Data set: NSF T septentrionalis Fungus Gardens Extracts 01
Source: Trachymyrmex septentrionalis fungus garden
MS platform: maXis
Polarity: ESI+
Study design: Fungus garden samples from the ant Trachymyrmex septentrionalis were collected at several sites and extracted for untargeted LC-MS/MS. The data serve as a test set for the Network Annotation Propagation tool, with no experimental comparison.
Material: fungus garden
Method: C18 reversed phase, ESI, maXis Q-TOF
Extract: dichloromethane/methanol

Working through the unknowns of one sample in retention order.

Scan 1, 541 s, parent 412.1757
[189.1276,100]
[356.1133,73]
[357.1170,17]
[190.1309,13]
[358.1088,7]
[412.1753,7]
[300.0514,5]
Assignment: Likely metal adduct ion. Estimated probability 0.54.

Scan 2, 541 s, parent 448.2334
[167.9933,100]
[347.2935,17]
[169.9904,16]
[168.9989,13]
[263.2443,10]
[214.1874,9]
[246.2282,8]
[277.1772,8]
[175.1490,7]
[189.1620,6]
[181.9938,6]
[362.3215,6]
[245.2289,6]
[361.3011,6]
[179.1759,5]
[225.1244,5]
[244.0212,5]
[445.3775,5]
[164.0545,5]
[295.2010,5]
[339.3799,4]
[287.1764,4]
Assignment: Ion C25H38NO2S2+, likely [M+H]+ of C25H37NO2S2; structure open. This scan alone may not settle the call. Estimated probability 0.73.
Structure candidates for C25H37NO2S2 [M+H]+, most likely first: CCCCCCC(O)CC=CCCCCCCCC(=O)Sc1nc2ccccc2s1 (in silico) 0.14; none of these 0.86

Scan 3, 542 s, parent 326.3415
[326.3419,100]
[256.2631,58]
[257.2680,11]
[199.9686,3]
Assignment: Ion C21H44NO+, likely [M+H]+ of C21H43NO; structure open. Likely class: Fatty Acyls. Estimated probability 0.98.
Structure candidates for C21H43NO [M+H]+, most likely first: amylamine-C16:0, CCCCCCCCCCCCCCCC(=O)NCCCCC 0.16; N-(3-methylbutyl)hexadecanamide, CCCCCCCCCCCCCCCC(=O)NCCC(C)C 0.10; CCCCCCCCCCCCCCCC(=O)NCC(C)CC (in silico) 0.06; none of these 0.68

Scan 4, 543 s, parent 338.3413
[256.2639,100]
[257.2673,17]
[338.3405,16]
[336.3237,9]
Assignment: Likely N-cyclohexylhexadecanamide, CCCCCCCCCCCCCCCC(=O)NC1CCCCC1 or a close isomer (C22H43NO, [M+H]+). Likely class: Fatty Acyls. Estimated probability 0.74.
Structure candidates for C22H43NO [M+H]+, most likely first: N-cyclohexylhexadecanamide, CCCCCCCCCCCCCCCC(=O)NC1CCCCC1 0.74; none of these 0.26

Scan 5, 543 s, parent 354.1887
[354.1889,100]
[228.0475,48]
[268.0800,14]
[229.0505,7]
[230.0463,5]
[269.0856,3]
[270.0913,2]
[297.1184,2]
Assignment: Peaks explained: 268.0800 C16H14NOS+, 228.0475 C13H10NOS+. Best ion formula, uncertain: C22H28NOS+. Estimated probability 0.61.

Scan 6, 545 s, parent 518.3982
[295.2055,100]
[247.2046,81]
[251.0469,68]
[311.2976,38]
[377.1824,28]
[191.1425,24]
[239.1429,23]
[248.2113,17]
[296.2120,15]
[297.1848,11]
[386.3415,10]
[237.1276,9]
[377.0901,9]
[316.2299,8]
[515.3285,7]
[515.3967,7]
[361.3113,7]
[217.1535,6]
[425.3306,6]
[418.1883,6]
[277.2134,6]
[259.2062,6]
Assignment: Peaks explained: 295.2055 C21H27O+, 247.2046 C17H27O+. Ion C35H52NO2+, likely [M+NH4]+ of C35H48O2; structure open. Estimated probability 0.89.

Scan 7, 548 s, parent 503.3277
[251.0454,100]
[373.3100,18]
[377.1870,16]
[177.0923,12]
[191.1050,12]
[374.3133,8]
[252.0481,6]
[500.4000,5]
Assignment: Assigned ions: 377.1870 C21H30O4P+, 251.0454 C12H12O4P+. Ion C30H48O4P+, likely [M+H]+ of C30H47O4P; structure open. Likely class: Organic phosphoric acids and derivatives. Estimated probability 0.71.
Structure candidates for C30H47O4P [M+H]+, most likely first: bis(4-nonylphenyl) hydrogen phosphate, CCCCCCCCCc1ccc(OP(=O)(O)Oc2ccc(CCCCCCCCC)cc2)cc1 0.38; dinonyl (2-phenylphenyl) phosphate, CCCCCCCCCOP(=O)(OCCCCCCCCC)Oc1ccccc1-c1ccccc1 0.11; 2-heptylundecyl diphenyl phosphate, CCCCCCCCCC(CCCCCCC)COP(=O)(Oc1ccccc1)Oc1ccccc1 0.05; none of these 0.46

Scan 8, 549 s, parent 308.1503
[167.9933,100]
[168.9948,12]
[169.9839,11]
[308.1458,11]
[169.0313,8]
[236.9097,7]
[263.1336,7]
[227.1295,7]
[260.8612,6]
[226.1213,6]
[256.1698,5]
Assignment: Best ion formula, uncertain: C17H26NS2+. This scan alone may not settle the call. Estimated probability 0.70.
Structure candidates for C17H25NS2 [M+H]+, most likely first: 2-decylsulfanyl-1,3-benzothiazole, CCCCCCCCCCSc1nc2ccccc2s1 0.24; none of these 0.76

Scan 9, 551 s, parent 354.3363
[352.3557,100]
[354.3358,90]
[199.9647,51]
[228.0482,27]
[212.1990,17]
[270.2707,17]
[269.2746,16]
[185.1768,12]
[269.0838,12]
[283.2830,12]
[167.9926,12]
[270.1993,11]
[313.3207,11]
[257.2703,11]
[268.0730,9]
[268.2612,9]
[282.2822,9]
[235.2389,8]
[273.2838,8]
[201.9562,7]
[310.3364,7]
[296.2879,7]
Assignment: Best ion formula, uncertain: C22H44NO2+. Some main peaks are unassigned, so the spectrum may be mixed.

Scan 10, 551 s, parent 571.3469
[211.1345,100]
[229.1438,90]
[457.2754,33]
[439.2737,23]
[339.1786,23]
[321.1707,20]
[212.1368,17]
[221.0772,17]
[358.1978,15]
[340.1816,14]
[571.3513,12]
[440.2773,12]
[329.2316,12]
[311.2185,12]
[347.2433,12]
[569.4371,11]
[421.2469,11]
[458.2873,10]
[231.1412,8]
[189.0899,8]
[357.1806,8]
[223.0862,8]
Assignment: Best ion formula, uncertain: C30H51O10+. This scan alone may not settle the call.

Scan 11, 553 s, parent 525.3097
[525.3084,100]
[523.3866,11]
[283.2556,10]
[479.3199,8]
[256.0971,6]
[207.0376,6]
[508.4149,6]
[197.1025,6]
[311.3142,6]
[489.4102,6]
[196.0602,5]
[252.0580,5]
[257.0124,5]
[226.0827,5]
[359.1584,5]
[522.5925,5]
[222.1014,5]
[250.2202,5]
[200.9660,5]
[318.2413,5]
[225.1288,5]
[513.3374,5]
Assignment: Best ion formula, uncertain: C30H47NaO4P+. This ion alone may not settle the call.

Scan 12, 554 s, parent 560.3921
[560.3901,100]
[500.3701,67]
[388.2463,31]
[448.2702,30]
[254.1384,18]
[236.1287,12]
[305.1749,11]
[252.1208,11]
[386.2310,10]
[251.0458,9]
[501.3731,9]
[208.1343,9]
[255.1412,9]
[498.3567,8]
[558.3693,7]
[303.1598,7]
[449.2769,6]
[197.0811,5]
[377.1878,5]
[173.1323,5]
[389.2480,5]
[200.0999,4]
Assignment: Ion C31H55NNaO6+, likely [M+Na]+ of C31H55NO6; structure open. Estimated probability 0.81.

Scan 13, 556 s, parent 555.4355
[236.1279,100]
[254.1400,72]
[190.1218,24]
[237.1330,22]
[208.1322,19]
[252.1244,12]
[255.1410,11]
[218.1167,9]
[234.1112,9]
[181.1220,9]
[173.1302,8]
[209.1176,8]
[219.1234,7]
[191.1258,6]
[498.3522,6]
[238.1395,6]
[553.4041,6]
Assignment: Ion C31H59N2O6+, likely [M+NH4]+ of C31H55NO6; structure open. This ion alone may not settle the call. Estimated probability 0.78.

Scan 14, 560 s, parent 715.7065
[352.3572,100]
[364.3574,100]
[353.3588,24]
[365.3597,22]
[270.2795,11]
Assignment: Candidate ion formulas, none certain: C47H91N2O2+, score 0.68. If C47H91N2O2+: main product ions: 364.3574 C24H46NO+, 352.3572 C23H46NO+.

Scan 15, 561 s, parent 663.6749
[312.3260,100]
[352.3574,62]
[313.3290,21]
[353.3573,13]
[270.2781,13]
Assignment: Main product ions: 352.3574 C23H46NO+, 312.3260 C20H42NO+, 270.2781 C17H36NO+. Ion C43H87N2O2+, likely [M+H]+ of C43H86N2O2; structure open. Estimated probability 0.71.
Structure candidates for C43H86N2O2 [M+H]+, most likely first: N-[1-(icosanoylamino)propyl]icosanamide, CCCCCCCCCCCCCCCCCCCC(=O)NC(CC)NC(=O)CCCCCCCCCCCCCCCCCCC 0.42; none of these 0.58
